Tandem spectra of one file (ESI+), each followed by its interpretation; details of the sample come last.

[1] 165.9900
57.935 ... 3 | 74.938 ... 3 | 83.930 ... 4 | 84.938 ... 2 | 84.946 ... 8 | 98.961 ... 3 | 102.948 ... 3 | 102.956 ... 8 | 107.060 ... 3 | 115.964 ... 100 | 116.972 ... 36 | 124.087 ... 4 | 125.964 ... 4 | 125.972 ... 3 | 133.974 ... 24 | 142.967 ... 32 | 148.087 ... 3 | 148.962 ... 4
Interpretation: Reads as inorganic or metal-containing ion. Observed at 709 s.

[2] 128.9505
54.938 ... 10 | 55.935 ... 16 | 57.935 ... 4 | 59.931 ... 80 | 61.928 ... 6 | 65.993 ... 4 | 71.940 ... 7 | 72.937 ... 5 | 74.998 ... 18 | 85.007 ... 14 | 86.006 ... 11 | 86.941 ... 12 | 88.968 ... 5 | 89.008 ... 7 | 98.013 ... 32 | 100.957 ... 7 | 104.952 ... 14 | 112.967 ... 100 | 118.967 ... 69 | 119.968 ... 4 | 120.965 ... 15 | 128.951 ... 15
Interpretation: Reads as inorganic or metal-containing ion. Observed at 709 s.

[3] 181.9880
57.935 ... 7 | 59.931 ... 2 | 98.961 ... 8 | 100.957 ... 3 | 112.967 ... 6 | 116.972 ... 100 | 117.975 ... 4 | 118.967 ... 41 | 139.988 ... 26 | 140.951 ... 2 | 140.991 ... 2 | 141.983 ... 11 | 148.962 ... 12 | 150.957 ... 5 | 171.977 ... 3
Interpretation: Reads as inorganic or metal-containing ion. Observed at 709 s.

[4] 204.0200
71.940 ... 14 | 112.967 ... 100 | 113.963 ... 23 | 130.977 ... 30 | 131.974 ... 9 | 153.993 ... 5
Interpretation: Reads as inorganic or metal-containing ion. Observed at 710 s.

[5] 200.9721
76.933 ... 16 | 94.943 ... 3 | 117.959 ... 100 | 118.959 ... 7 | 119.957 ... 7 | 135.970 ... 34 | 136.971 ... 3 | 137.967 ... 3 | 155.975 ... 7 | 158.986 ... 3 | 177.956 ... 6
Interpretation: Reads as inorganic or metal-containing ion. Observed at 710 s.

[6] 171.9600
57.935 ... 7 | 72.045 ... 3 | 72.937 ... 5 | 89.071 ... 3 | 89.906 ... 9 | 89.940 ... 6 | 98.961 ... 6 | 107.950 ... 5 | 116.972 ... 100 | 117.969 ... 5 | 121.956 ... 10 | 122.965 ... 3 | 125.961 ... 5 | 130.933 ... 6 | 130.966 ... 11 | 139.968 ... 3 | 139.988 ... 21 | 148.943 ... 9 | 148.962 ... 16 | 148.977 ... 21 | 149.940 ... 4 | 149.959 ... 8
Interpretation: Reads as inorganic or metal-containing ion. Observed at 710 s.

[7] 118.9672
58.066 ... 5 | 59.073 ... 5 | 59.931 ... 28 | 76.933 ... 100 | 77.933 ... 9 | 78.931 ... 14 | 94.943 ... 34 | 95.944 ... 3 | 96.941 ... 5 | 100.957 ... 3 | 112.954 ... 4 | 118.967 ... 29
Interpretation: Reads as inorganic or metal-containing ion. Observed at 710 s.

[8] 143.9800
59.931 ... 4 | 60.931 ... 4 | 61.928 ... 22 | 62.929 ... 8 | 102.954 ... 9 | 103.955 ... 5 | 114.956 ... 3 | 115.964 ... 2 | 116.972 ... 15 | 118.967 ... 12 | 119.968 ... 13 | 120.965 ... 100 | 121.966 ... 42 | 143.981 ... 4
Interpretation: Reads as inorganic or metal-containing ion. Observed at 710 s.

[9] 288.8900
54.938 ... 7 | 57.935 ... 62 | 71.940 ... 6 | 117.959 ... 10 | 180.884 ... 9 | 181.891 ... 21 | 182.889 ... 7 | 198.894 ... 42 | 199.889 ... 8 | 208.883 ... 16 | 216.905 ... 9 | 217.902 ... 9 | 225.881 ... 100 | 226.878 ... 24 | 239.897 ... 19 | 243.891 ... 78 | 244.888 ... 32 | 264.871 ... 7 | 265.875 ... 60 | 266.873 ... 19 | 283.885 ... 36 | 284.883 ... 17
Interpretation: Reads as inorganic or metal-containing ion. Observed at 711 s.

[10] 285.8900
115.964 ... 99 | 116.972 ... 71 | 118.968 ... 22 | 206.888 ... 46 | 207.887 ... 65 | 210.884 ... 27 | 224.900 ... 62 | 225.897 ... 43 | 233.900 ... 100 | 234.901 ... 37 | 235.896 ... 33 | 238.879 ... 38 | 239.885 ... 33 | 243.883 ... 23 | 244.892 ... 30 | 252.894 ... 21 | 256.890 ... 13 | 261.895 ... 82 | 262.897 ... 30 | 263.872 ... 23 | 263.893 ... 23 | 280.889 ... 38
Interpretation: Reads as inorganic or metal-containing ion. Observed at 711 s.

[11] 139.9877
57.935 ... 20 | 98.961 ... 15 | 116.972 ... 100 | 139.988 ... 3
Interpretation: Reads as inorganic or metal-containing ion. Observed at 711 s.

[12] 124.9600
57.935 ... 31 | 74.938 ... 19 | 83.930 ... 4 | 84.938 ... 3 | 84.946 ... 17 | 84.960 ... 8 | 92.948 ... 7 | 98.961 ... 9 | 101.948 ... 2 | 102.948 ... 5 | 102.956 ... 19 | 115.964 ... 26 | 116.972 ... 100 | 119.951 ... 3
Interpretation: Reads as inorganic or metal-containing ion. Observed at 711 s.

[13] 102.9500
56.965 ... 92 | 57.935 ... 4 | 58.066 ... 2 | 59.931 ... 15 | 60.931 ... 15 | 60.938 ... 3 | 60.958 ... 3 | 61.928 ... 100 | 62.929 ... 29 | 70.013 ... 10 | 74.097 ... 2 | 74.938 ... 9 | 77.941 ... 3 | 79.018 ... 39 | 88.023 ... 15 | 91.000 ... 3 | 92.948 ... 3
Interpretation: Reads as inorganic or metal-containing ion. Observed at 711 s.

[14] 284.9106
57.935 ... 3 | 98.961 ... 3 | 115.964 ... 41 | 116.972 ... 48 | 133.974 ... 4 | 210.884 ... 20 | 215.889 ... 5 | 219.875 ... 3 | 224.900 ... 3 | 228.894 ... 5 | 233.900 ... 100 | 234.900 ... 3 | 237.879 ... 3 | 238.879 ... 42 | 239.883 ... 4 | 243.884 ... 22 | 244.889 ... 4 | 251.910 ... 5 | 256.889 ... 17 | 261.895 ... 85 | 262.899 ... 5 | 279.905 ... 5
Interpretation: Reads as inorganic or metal-containing ion. Observed at 712 s.

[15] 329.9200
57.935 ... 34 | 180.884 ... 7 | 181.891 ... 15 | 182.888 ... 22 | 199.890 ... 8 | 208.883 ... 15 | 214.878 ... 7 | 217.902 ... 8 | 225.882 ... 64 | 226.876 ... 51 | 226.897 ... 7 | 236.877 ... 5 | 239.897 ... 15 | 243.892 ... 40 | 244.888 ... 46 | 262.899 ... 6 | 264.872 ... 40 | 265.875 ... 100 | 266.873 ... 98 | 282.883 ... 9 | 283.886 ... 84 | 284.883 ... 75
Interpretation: Reads as inorganic or metal-containing ion. Observed at 712 s.

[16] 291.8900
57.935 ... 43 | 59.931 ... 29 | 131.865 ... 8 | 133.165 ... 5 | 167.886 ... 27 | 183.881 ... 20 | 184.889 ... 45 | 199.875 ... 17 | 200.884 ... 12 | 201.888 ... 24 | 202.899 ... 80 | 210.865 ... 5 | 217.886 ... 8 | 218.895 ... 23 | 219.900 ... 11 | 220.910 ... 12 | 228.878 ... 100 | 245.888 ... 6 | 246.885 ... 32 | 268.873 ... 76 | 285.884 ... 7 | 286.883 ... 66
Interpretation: Reads as inorganic or metal-containing ion. Observed at 712 s.

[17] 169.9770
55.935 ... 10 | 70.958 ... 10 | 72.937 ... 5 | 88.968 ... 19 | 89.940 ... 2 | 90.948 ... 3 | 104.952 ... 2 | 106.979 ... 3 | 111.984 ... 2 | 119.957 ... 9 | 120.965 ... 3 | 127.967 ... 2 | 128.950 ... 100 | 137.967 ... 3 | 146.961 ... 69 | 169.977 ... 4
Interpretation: Reads as inorganic or metal-containing ion. Observed at 712 s.

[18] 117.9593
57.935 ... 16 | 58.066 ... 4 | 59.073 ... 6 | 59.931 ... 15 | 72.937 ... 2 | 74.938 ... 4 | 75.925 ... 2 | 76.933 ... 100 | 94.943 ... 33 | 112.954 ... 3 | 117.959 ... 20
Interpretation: Reads as inorganic or metal-containing ion. Observed at 713 s.

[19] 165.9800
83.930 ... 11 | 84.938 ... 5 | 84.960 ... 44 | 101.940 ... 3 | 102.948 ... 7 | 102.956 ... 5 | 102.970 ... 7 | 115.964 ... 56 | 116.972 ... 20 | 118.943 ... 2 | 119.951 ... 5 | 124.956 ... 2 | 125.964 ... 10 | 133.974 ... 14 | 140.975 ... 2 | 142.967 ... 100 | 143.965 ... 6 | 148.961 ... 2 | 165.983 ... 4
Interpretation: Reads as inorganic or metal-containing ion. Observed at 714 s.

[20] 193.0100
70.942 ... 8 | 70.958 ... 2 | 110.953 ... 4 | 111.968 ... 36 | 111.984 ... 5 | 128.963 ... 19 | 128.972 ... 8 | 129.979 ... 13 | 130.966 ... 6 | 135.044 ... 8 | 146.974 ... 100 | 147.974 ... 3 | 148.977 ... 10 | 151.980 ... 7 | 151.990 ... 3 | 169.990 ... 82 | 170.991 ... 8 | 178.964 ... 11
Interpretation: Reads as inorganic or metal-containing ion. Observed at 714 s.

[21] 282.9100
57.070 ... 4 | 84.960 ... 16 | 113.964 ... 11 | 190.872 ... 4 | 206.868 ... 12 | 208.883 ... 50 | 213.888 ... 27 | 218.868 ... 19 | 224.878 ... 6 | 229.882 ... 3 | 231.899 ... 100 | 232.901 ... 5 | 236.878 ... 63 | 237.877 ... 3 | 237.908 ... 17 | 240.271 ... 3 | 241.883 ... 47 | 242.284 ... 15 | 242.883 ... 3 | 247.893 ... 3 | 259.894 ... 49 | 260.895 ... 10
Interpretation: Reads as inorganic or metal-containing ion. Observed at 714 s.

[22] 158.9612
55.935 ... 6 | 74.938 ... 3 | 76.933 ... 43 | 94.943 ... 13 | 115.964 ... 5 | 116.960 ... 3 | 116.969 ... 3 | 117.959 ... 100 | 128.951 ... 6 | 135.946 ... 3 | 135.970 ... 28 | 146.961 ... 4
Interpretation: Reads as inorganic or metal-containing ion. Observed at 714 s.

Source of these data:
Instrument: Q Exactive
Method: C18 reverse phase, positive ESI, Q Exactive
Run type: blank
Study: ABX 3D Mouse Plates 17-21
